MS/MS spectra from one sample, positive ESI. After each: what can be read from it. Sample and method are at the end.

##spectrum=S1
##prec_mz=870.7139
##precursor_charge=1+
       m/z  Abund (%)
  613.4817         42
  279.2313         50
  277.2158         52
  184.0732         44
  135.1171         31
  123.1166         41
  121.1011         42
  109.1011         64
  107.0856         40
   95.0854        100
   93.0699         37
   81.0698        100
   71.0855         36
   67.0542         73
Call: Fragments with one fitting formula: 135.1171 C10H15+, 123.1166 C9H15+, 121.1011 C9H13+, 109.1011 C8H13+, 107.0856 C8H11+, 95.0854 C7H11+, 93.0699 C7H9+, 81.0698 C6H9+, 71.0855 C5H11+, 67.0542 C5H7+. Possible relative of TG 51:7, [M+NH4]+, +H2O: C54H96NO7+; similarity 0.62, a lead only. Observed at 9.6 min.

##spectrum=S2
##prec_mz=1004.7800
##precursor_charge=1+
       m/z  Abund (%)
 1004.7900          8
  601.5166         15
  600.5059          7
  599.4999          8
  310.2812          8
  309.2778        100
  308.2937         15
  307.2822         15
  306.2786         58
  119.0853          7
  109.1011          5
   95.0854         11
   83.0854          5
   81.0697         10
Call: Fragments with one fitting formula: 119.0853 C9H11+, 109.1011 C8H13+, 95.0854 C7H11+, 83.0854 C6H11+, 81.0697 C6H9+. Observed at 9.7 min.

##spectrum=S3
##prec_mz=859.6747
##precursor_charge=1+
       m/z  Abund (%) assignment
  859.6756        100 C54H92NaO6+ precursor
  582.4579          5
  581.4541         23
  580.4415          6
  579.5211          2
  579.4371         23 C36H60NaO4+
  301.2136          7 C18H30NaO2+
  283.9986          5
  268.0041          2
  161.1321          2  C12H17+
  109.1011          2   C8H13+
   95.0855          6   C7H11+
   81.0698          6    C6H9+
   67.0543          2    C5H7+
Call: Best ion formula, uncertain: C54H92NaO6+. Confidence 0.61. Observed at 9.7 min.

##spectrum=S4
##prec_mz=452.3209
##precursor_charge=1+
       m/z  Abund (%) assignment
  317.1948         55
  273.1692         20
  255.1584         25
  217.1064         37 C10H17O5+
  173.0804         12 C8H13O4+
  163.1325        100 C8H19O3+
  157.0859         18 C8H13O3+
  155.0700         84 C8H11O3+
  145.1221         72 C8H17O2+
  111.0438         13  C6H7O2+
  107.0700         21 C4H11O3+
  101.0959         14  C6H13O+
   89.0595         92  C4H9O2+
   57.0700         13    C4H9+
Call: Tentatively Bis[2-(2-butoxyethoxy)ethyl] hexandioate, CCCCOCCOCCOC(=O)CCCCC(=O)OCCOCCOCCCC (C22H42O8, [M+NH4]+). Confidence 0.69. Observed at 9.9 min.
Ranked candidates for C22H42O8 [M+NH4]+: Bis[2-(2-butoxyethoxy)ethyl] hexandioate, CCCCOCCOCCOC(=O)CCCCC(=O)OCCOCCOCCCC: 69%; not listed: 31%

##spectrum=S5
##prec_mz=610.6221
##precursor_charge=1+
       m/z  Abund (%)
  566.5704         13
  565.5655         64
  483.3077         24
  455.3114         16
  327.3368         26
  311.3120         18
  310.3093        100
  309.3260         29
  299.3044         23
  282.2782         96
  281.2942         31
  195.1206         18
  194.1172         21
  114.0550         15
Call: Precursor loses C2H7N to 565.5655. Fragments with one fitting formula: 114.0550 C5H8NO2+. Ranked ion formulas (unconfirmed): C38H80N3O2+, score 0.10. Observed at 10.0 min.

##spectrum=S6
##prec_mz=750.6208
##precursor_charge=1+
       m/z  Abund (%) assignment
  576.5044         11
  575.5015         39 C37H67O4+
  478.3594         13
  477.3562         72 C29H49O5+
  453.3564         45 C27H49O5+
  159.1013         13 C8H15O3+
  109.1010         21   C8H13+
   95.0854        100   C7H11+
   85.1010         11   C6H13+
   83.0854         12   C6H11+
   81.0699         27    C6H9+
   71.0855         12   C5H11+
   67.0542         19    C5H7+
   57.0699         19    C4H9+
Call: Best ion formula, uncertain: C45H84NO7+. Observed at 10.3 min.

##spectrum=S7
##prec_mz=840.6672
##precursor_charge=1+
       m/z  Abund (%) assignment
  544.4054         22
  543.4037        100 C34H55O5+
  207.1378         20 C13H19O2+
  147.1165         19  C11H15+
  123.1166         18   C9H15+
  119.0855         15   C9H11+
  109.1011         28   C8H13+
  105.0696         17    C8H9+
   95.0855         55   C7H11+
   93.0696         28    C7H9+
   91.0539         17    C7H7+
   81.0699         56    C6H9+
   79.0541         16    C6H7+
   67.0543         50    C5H7+
Call: Best ion formula, uncertain: C52H90NO7+. Confidence 0.69. Observed at 10.5 min.

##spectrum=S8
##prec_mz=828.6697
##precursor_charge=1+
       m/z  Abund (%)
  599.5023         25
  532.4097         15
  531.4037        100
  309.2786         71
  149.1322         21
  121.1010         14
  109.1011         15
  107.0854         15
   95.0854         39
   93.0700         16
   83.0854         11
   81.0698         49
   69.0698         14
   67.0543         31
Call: Fragments with one fitting formula: 149.1322 C11H17+, 121.1010 C9H13+, 109.1011 C8H13+, 107.0854 C8H11+, 95.0854 C7H11+, 93.0700 C7H9+, 83.0854 C6H11+, 81.0698 C6H9+, 69.0698 C5H9+, 67.0543 C5H7+. Observed at 10.7 min.

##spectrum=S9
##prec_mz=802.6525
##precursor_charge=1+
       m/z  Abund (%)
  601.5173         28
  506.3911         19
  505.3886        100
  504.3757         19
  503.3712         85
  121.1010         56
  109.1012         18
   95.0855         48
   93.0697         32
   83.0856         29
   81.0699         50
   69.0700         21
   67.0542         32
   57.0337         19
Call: Fragments with one fitting formula: 121.1010 C9H13+, 109.1012 C8H13+, 95.0855 C7H11+, 93.0697 C7H9+, 83.0856 C6H11+, 81.0699 C6H9+, 69.0700 C5H9+, 67.0542 C5H7+, 57.0337 C3H5O+. Observed at 10.9 min.

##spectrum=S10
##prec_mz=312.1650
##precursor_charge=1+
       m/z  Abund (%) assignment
  312.1674          7 C12H26NO8+ precursor
  267.1429         16 C11H23O7+ loss of CH3NO
  239.1483         68 C10H23O6+ loss of C2H3NO2
  133.0860         34 C6H13O3+
   89.0595         34  C4H9O2+
   73.0283        100  C3H5O2+
Call: Likely formula C12H22O8 ([M+NH4]+, ion C12H26NO8+). Confidence 0.79. Observed at 11.1 min.
Ranked candidates for C12H22O8 [M+NH4]+: O=COCCOCCOCCOCCOCCOC=O (in silico): 16%; O=C(O)CCOCCOCCOCCOCCC(=O)O: 5%; not listed: 79%

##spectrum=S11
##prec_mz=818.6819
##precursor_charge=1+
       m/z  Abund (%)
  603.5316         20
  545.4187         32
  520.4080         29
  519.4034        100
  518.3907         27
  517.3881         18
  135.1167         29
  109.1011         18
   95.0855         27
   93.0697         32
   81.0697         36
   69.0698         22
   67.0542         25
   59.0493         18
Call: Fragments with one fitting formula: 135.1167 C10H15+, 109.1011 C8H13+, 95.0855 C7H11+, 93.0697 C7H9+, 81.0697 C6H9+, 69.0698 C5H9+, 67.0542 C5H7+, 59.0493 C3H7O+. Observed at 11.6 min.

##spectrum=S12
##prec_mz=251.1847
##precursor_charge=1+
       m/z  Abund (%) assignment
  117.0907         30 C6H13O2+
   89.0596          5  C4H9O2+
   87.0441          5  C4H7O2+
   73.0647          7   C4H9O+
   73.0282         14  C3H5O2+
   59.0493        100   C3H7O+
   57.0337          4   C3H5O+
Call: [M+H]+ of C12H26O5; a weak lead is Tetrapropylene glycol, CC(O)COC(C)COC(C)COC(C)CO or something close to it. Class: Organooxygen compounds. Confidence 0.51. Observed at 11.6 min.
Ranked candidates for C12H26O5 [M+H]+: Tetrapropylene glycol, CC(O)COC(C)COC(C)COC(C)CO: 39%; CC(O)COC(C)COCC(C)OCC(C)O: 3%; not listed: 58%

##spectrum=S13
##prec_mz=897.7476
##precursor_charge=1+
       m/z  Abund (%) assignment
  897.7472         83 C55H102NaO7+ precursor
  615.4967        100
  603.5322         47
  599.5016         39
  277.2157         52 C18H29O2+
  135.1165         50  C10H15+
  121.1009         46   C9H13+
  109.1009         55   C8H13+
   95.0854         90   C7H11+
   93.0698         51    C7H9+
   83.0854         47   C6H11+
   81.0698         91    C6H9+
   69.0699         36    C5H9+
   67.0543         64    C5H7+
Call: Best ion formula, uncertain: C55H102NaO7+. Another ion of the same compound would help confirm this. Confidence 0.52. Observed at 11.9 min.

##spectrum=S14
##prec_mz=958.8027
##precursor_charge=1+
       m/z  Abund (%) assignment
  791.4786         77
  631.4938         58
  613.4807         57 C37H66NaO5+
  601.5164         66
  360.2028         49
  353.2286         53 C18H34NaO5+
  308.2953         84 C20H38NO+
  275.2002         50 C18H27O2+
  198.9742        100
  109.1011         55   C8H13+
   95.0850         84   C7H11+
   81.0698         67    C6H9+
   74.0964         48  C4H12N+
   67.0542         82    C5H7+
Call: Best ion formula, uncertain: C57H109NNaO8+. Another ion of the same compound would help confirm this. Confidence 0.64. Observed at 12.1 min.

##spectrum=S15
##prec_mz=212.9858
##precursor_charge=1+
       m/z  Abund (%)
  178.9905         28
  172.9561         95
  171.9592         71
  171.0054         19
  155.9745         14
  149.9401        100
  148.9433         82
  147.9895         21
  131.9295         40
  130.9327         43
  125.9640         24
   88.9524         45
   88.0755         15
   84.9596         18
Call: Likely inorganic or metal-containing ion. Confidence 0.80. Observed at 12.2 min.

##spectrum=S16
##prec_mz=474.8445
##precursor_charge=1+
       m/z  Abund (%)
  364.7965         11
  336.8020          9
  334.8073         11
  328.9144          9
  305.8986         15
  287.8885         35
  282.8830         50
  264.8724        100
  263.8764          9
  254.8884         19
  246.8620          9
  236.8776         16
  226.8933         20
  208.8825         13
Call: Likely inorganic or metal-containing ion. Confidence 0.80. Observed at 12.4 min.

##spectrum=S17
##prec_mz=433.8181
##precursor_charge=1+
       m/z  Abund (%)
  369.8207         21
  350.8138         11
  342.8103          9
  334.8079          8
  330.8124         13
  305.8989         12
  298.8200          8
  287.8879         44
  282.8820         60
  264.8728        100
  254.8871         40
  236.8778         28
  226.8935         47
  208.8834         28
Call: Likely inorganic or metal-containing ion. Confidence 0.80. Observed at 12.4 min.

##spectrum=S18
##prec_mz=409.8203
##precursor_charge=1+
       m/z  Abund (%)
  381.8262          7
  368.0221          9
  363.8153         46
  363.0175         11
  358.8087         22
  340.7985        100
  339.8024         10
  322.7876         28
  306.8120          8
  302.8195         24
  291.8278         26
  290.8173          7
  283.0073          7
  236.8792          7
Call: Likely inorganic or metal-containing ion. Confidence 0.80. Observed at 12.4 min.

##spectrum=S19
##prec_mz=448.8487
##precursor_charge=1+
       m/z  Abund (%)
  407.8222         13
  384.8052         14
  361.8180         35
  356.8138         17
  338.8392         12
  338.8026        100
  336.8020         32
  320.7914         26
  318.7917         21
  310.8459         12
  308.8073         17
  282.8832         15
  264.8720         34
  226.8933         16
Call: Likely inorganic or metal-containing ion. Confidence 0.80. Observed at 12.4 min.

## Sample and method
Organism: Alternaria
Acquired on: Q Exactive
Study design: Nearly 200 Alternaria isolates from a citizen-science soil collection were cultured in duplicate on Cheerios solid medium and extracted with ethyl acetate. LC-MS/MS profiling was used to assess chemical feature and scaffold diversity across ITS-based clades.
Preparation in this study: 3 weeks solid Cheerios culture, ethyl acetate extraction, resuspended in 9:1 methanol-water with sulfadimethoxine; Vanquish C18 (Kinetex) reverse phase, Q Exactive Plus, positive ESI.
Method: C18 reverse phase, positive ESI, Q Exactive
Time: 3 weeks
Material: fungal culture extract
Extract: ethyl acetate
Study: Chemical and Genetic Fungal Diversity
Tags: LCMS, ALTERNARIA
MassIVE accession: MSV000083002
